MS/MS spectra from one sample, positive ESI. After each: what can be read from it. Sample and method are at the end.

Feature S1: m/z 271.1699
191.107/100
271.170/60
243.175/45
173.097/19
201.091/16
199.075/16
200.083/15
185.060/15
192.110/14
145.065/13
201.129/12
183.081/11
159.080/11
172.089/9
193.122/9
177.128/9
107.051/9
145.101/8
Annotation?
Ion formula probably C18H23O2+. May be an in-source fragment. Elutes at 6.8 min.
Peaks:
  145.065 = C10H9O+ (loss of C8H14O)
  145.101 = C11H13+ (loss of C7H10O2)
  159.080 = C11H11O+ (loss of C7H12O)
  173.097 = C12H13O+ (loss of C6H10O)
  177.128 = C12H17O+ (loss of C6H6O)
  183.081 = C13H11O+ (loss of C5H12O)
  185.060 = C12H9O2+ (loss of C6H14)
  191.107 = C12H15O2+ (loss of C6H8)
  193.122 = C12H17O2+ (loss of C6H6)
  199.075 = C13H11O2+ (loss of C5H12)
  200.083 = C13H12O2+•
  201.091 = C13H13O2+ (loss of C5H10)
  243.175 = C17H23O+ (loss of CO)
  271.170 = precursor

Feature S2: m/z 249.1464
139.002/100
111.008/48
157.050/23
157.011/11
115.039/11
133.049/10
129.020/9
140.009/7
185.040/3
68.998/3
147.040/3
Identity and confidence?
By mass alone: 115.039 C5H7O3+, 111.008 C5H3O3+. Elutes at 3.5 min.

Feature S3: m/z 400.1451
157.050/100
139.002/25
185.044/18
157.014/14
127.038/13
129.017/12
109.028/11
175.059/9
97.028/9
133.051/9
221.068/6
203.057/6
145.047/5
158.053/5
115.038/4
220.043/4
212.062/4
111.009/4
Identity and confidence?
Ion formula probably C14H26NO12+. Another ion of the same compound would help confirm this. Elutes at 0.6 min.
Peaks:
  97.028 = C5H5O2+
  109.028 = C6H5O2+
  127.038 = C6H7O3+
  157.014 = C6H5O5+
  157.050 = C7H9O4+
  185.044 = C8H9O5+

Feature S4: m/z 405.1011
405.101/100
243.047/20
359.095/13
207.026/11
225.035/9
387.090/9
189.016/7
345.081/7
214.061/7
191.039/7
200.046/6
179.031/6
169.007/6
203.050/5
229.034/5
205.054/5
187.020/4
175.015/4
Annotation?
Ion formula probably C14H22NaO12+. Elutes at 0.6 min.
Peaks:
  179.031 = C7H8NaO4+
  200.046 = C12H8O3+•
  207.026 = C8H8NaO5+ (loss of C6H14O7)
  229.034 = C9H9O7+ (loss of C5H13NaO5)
  243.047 = C8H12NaO7+ (loss of C6H10O5)
  359.095 = C13H20NaO10+ (loss of CH2O2)
  387.090 = C14H20NaO11+ (loss of H2O)
  405.101 = precursor

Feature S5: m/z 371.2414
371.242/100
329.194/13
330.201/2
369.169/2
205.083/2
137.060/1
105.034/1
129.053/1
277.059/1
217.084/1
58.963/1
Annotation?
Ion formula probably C18H36NaO6+. Elutes at 5.7 min.
Peaks:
  105.034 = C7H5O+
  129.053 = C4H10NaO3+
  137.060 = C8H9O2+
  329.194 = C15H30NaO6+ (loss of C3H6)
  371.242 = precursor

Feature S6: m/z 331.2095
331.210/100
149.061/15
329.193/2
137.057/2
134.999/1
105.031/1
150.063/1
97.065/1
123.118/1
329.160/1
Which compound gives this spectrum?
Ranked ion formulas (unconfirmed): C15H32NaO6+, score 0.12. Elutes at 4.3 min.

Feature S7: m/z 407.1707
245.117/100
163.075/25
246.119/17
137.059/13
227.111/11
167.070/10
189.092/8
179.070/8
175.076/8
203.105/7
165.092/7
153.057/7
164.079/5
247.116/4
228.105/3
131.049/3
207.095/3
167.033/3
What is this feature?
C21H27O8+; most likely C21H26O8 as [M+H]+. No structure assigned. Elutes at 4.3 min.
Peaks:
  137.059 = C8H9O2+
  163.075 = C10H11O2+
  165.092 = C10H13O2+
  167.070 = C9H11O3+
  175.076 = C11H11O2+
  179.070 = C10H11O3+
  189.092 = C12H13O2+
  245.117 = C15H17O3+ (loss of C6H10O5)

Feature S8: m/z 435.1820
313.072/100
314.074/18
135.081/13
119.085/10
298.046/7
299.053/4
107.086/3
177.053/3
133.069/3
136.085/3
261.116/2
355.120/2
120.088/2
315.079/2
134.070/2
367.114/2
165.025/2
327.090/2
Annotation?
By mass alone: 135.081 C9H11O+, 119.085 C9H11+. Elutes at 6.3 min.

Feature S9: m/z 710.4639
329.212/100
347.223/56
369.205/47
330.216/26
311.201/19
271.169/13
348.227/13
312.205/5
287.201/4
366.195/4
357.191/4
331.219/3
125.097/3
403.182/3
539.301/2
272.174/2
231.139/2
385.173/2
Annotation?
Ion formula probably C42H64NO8+. Elutes at 6.8 min.
Peaks:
  271.169 = C18H23O2+
  287.201 = C19H27O2+
  311.201 = C21H27O2+
  329.212 = C21H29O3+
  347.223 = C21H31O4+
  369.205 = C23H29O4+

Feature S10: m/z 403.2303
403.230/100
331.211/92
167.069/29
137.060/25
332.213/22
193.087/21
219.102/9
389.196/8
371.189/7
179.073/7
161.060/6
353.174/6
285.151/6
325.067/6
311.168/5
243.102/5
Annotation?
Ranked ion formulas (unconfirmed): C24H35O3S+, score 0.55. If C24H35O3S+: fragment formulas: 331.211 C21H31OS+, 311.168 C17H27O3S+, 285.151 C15H25O3S+, 243.102 C15H15O3+, 219.102 C13H15O3+, 193.087 C11H13O3+, 179.073 C7H15O3S+, 167.069 C9H11O3+, 161.060 C10H9O2+, 137.060 C8H9O2+. Elutes at 4.8 min.

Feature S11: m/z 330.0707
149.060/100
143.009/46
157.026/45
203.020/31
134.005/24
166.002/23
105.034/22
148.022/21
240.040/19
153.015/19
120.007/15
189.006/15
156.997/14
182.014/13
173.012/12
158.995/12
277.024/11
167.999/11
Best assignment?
Ranked ion formulas (unconfirmed): C13H11F3N3O4+, score 0.21. Elutes at 0.8 min.

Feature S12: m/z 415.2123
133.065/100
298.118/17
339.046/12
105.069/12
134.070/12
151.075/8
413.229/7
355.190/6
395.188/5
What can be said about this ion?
Ion formula probably C24H31O6+. Elutes at 6.9 min.
Peaks:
  105.069 = C8H9+
  133.065 = C9H9O+
  151.075 = C9H11O2+
  355.190 = C22H27O4+ (loss of C2H4O2)

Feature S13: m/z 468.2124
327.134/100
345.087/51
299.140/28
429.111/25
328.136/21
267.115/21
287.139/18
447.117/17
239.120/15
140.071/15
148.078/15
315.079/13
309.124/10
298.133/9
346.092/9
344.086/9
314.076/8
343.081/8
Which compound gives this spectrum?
Ion formula probably C25H30N3O6+. Elutes at 3.9 min.

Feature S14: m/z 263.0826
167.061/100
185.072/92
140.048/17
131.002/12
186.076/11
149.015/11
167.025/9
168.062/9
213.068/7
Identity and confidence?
Ranked ion formulas (unconfirmed): C14H16O3P+, score 0.36. Elutes at 6.4 min.

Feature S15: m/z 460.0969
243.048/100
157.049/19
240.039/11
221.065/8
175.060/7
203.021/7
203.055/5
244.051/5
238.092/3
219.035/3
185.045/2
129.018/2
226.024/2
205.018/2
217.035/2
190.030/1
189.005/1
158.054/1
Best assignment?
Ranked ion formulas (unconfirmed): C13H23N3O13P+, score 0.19. Elutes at 0.8 min.

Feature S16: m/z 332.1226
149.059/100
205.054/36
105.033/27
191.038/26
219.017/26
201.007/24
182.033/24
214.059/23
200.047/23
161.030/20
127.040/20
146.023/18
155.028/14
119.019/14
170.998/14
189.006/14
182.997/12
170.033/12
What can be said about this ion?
No annotation. Elutes at 0.4 min.

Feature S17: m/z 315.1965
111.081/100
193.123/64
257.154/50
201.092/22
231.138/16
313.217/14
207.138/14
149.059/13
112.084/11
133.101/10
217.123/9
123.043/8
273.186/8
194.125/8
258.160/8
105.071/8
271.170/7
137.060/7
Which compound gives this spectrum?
Ion formula probably C20H27O3+. This spectrum alone may not be enough to confirm it. Elutes at 6.7 min.
Peaks:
  105.071 = C8H9+
  111.081 = C7H11O+
  133.101 = C10H13+ (loss of C10H14O3)
  137.060 = C8H9O2+ (loss of C12H18O)
  149.059 = C9H9O2+ (loss of C11H18O)
  193.123 = C12H17O2+ (loss of C8H10O)
  207.138 = C13H19O2+ (loss of C7H8O)
  217.123 = C14H17O2+ (loss of C6H10O)
  231.138 = C15H19O2+ (loss of C5H8O)
  257.154 = C17H21O2+ (loss of C3H6O)
  271.170 = C18H23O2+ (loss of C2H4O)
  273.186 = C18H25O2+ (loss of C2H2O)

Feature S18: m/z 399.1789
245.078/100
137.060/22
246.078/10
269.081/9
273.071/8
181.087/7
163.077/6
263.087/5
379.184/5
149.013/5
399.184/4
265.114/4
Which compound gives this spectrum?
Ion formula probably C21H28NaO6+. Elutes at 6.0 min.
Peaks:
  137.060 = C8H9O2+
  181.087 = C10H13O3+
  245.078 = C12H14NaO4+ (loss of C9H14O2)

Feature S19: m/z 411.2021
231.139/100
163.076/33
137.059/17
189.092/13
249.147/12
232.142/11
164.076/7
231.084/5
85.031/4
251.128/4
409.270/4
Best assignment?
C21H31O8+; most likely C21H30O8 as [M+H]+. No structure assigned. Elutes at 4.8 min.
Candidates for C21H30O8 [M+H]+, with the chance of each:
  Pteroside D, Cc1cc2c(c(C)c1CCOC1OC(CO)C(O)C(O)C1O)C(=O)C(C)(C)C2O (16%)
  Cc1cc2c(c(C)c1CCO)C(=O)C(C)(C)C2OC1OC(CO)C(O)C(O)C1O (8%)
  something else (76%)
Peaks:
  137.059 = C8H9O2+
  163.076 = C10H11O2+
  189.092 = C12H13O2+
  231.139 = C15H19O2+ (loss of C6H12O6)
  249.147 = C15H21O3+ (loss of C6H10O5)
  251.128 = C14H19O4+ (loss of C7H12O4)

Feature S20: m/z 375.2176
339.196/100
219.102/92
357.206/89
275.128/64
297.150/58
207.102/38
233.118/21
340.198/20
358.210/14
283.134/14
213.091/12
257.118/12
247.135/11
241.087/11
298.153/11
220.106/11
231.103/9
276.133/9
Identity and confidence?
C22H31O5+; most likely C22H30O5 as [M+H]+. No structure assigned. Elutes at 6.2 min.
Candidates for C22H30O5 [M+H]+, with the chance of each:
  C=C(C)C1CCC(C)(O)C2Oc3cc(CCCCC)c(C(=O)O)c(O)c3C12 (16%)
  CCCCCc1cc2c(c(O)c1C(=O)O)C1C=C(C)CCC1(O)C(C)(C)O2 (9%)
  Cannabielsoic acid B, C=C(C)C1CCC(C)(O)C2Oc3c(C(=O)O)c(CCCCC)cc(O)c3C12 (6%)
  something else (69%)
Peaks:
  207.102 = C12H15O3+ (loss of C10H16O2)
  213.091 = C14H13O2+ (loss of C8H18O3)
  219.102 = C13H15O3+ (loss of C9H16O2)
  233.118 = C14H17O3+ (loss of C8H14O2)
  257.118 = C16H17O3+ (loss of C6H14O2)
  275.128 = C16H19O4+ (loss of C6H12O)
  297.150 = C19H21O3+ (loss of C3H10O2)
  339.196 = C22H27O3+ (loss of 2 H2O)
  357.206 = C22H29O4+ (loss of H2O)

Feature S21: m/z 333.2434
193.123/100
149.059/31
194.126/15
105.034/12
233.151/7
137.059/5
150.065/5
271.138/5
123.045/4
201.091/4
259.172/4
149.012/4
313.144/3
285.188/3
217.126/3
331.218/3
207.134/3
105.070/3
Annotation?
C21H33O3+; most likely C21H32O3 as [M+H]+. No structure assigned. Elutes at 6.6 min.
Candidates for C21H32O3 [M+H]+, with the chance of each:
  C=C(C)C(O)CCC(C)=CCc1c(O)cc(CCCCC)cc1O (8%)
  CCCCCc1cc(O)c2c(c1)OC(C)(CCC=C(C)C)C(O)C2 (7%)
  something else (85%)
Peaks:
  105.034 = C7H5O+
  123.045 = C7H7O2+
  137.059 = C8H9O2+ (loss of C13H24O)
  193.123 = C12H17O2+ (loss of C9H16O)

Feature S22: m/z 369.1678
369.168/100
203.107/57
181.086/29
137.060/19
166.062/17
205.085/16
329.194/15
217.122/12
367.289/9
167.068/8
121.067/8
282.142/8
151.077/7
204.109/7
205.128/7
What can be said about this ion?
No annotation. Elutes at 5.6 min.

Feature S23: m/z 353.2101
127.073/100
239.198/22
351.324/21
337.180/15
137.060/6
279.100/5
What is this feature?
Ranked ion formulas (unconfirmed): C21H30NaO3+, score 0.14. Elutes at 6.7 min.

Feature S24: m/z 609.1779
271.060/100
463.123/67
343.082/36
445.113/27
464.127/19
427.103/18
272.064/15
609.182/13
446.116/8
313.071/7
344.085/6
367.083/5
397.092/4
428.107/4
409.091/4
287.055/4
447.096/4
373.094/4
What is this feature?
Tentatively Diosmetin 8-C-(2''-rhamnosylglucoside), COc1ccc(-c2cc(=O)c3c(O)cc(O)c(C4OC(CO)C(O)C(O)C4OC4OC(C)C(O)C(O)C4O)c3o2)cc1O or a related isomer (C28H32O15, [M+H]+). Elutes at 3.8 min.
Peaks:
  271.060 = C15H11O5+
  313.071 = C17H13O6+
  343.082 = C18H15O7+
  367.083 = C20H15O7+
  397.092 = C21H17O8+
  427.103 = C22H19O9+ (loss of C6H14O6)
  445.113 = C22H21O10+ (loss of C6H12O5)
  463.123 = C22H23O11+ (loss of C6H10O4)
  609.182 = precursor

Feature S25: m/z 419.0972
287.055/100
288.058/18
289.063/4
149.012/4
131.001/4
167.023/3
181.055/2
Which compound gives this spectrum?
Ranked ion formulas (unconfirmed): C21H18ClF2N2O3+, score 0.09. Losses from the precursor: C5H8O4 to 287.055. Elutes at 4.2 min.

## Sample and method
Source given for the study: food metagenome
Instrument: maXis
This injection: material: beverage; method: C18 reverse phase, positive ESI, maXis Impact HD; extract: ethanol-water
Study: GFOP - Food - Plate1-26;28
Tags: Food, Global FoodOmics, GFOP, Beverage
